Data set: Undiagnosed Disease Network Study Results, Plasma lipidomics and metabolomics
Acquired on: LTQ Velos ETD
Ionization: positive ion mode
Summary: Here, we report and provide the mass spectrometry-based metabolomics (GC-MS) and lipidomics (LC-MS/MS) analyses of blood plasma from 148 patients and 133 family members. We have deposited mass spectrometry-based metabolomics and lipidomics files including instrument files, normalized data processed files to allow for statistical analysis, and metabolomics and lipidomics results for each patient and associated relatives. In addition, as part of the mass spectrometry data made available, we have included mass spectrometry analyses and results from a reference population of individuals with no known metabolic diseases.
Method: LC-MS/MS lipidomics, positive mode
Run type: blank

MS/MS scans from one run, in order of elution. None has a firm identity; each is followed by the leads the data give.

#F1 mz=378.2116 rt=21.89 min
97.064[60%] C6H9O+,99.044[100%] C5H7O2+
101.059[26%] C5H9O2+,113.059[44%] C6H9O2+
115.075[47%] C6H11O2+,123.081[29%] C8H11O+
137.095[24%] C9H13O+,137.924[15%]
141.091[29%] C8H13O2+,166.874[18%]
227.232[16%],301.351[16%]
301.817[20%],360.273[16%]
Interpretation: Tentative composition C17H32NO8+. This scan alone may not settle the call. (p = 0.70)

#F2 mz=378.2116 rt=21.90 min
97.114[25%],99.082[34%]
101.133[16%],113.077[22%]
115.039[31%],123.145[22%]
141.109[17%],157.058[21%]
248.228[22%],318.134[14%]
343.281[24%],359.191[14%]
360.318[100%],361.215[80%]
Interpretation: Tentative composition C17H32NO8+. This scan alone may not settle the call.

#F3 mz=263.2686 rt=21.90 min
104.992[3%],132.138[100%] C7H18NO+
Interpretation: Tentative composition C14H35N2O2+. (p = 0.74)

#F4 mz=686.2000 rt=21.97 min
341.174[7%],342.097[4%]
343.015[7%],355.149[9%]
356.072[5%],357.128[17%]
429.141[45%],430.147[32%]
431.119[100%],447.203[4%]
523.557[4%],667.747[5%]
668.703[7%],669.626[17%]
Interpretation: Likely siloxane background ion. This scan alone may not settle the call. (p = 0.93)

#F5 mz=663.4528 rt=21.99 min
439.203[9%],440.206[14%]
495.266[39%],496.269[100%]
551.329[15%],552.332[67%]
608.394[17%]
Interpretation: Likely Tris(2,4-di-tert-butylphenyl)phosphate, CC(C)(C)c1ccc(OP(=O)(Oc2ccc(C(C)(C)C)cc2C(C)(C)C)Oc2ccc(C(C)(C)C)cc2C(C)(C)C)c(C(C)(C)C)c1 (C42H63O4P, [M+H]+).

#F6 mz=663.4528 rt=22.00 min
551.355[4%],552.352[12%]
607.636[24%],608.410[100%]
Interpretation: Ion formula C42H64O4P+; adduct and structure open. This scan alone may not settle the call.

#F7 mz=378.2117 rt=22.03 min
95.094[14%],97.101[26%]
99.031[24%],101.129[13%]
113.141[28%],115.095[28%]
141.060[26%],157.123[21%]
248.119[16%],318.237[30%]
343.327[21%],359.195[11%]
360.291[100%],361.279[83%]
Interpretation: Tentative composition C17H32NO8+. This scan alone may not settle the call.

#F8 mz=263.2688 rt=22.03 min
132.138[100%] C7H18NO+
Interpretation: Tentative composition C14H35N2O2+. (p = 0.74)

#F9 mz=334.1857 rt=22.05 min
95.086[18%] C7H11+,97.064[55%] C6H9O+
99.044[62%] C5H7O2+,101.059[36%] C5H9O2+
111.080[20%] C7H11O+,113.059[32%] C6H9O2+
115.075[46%] C6H11O2+,123.081[26%] C8H11O+
131.070[20%] C6H11O3+,169.086[36%] C9H13O3+
212.224[21%],215.128[100%] C11H19O4+
316.191[38%],316.229[37%]
Interpretation: Tentative composition C15H28NO7+. This spectrum alone may not be enough to confirm it. (p = 0.82)

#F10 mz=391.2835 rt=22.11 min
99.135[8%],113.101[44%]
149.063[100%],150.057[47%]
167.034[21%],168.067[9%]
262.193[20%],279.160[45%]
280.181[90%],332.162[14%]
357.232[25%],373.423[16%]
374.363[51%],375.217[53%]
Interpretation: Tentative composition C24H39O4+. Much of the strong signal is not assigned to this ion.

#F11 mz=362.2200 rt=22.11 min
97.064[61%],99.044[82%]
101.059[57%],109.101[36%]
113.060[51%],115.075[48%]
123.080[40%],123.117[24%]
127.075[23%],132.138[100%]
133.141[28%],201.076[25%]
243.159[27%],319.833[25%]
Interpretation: By mass alone: 132.138 C7H18NO+, 127.075 C7H11O2+, 123.117 C9H15+, 123.080 C8H11O+, 115.075 C6H11O2+, 113.060 C6H9O2+, 109.101 C8H13+, 101.059 C5H9O2+, 99.044 C5H7O2+, 97.064 C6H9O+.

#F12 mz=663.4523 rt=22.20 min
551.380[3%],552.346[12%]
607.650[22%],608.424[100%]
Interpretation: Ion formula C42H64O4P+; adduct and structure open. This scan alone may not settle the call.

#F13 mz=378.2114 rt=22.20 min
97.064[70%] C6H9O+,98.023[23%] C4H4NO2+
99.044[100%] C5H7O2+,101.059[47%] C5H9O2+
110.103[22%],113.060[49%] C6H9O2+
115.075[39%] C6H11O2+,123.081[46%] C8H11O+
131.070[37%] C6H11O3+,132.026[22%]
141.091[65%] C8H13O2+,186.017[21%]
279.316[24%],360.257[25%]
Interpretation: Tentative composition C17H32NO8+. This scan alone may not settle the call. (p = 0.70)

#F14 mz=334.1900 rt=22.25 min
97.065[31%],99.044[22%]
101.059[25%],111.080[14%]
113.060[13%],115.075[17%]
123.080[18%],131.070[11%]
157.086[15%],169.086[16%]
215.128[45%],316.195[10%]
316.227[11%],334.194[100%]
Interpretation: By mass alone: 169.086 C9H13O3+, 157.086 C8H13O3+, 131.070 C6H11O3+, 123.080 C8H11O+, 115.075 C6H11O2+, 113.060 C6H9O2+, 101.059 C5H9O2+, 99.044 C5H7O2+, 97.065 C6H9O+.

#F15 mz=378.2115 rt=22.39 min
95.085[30%] C7H11+,97.065[67%] C6H9O+
99.044[100%] C5H7O2+,113.060[30%] C6H9O2+
115.075[53%] C6H11O2+,123.081[34%] C8H11O+
131.070[38%] C6H11O3+,141.091[50%] C8H13O2+
142.098[33%],181.125[19%]
188.012[21%],216.968[20%]
242.875[22%],364.149[22%]
Interpretation: Tentative composition C17H32NO8+. This spectrum alone may not be enough to confirm it. (p = 0.66)
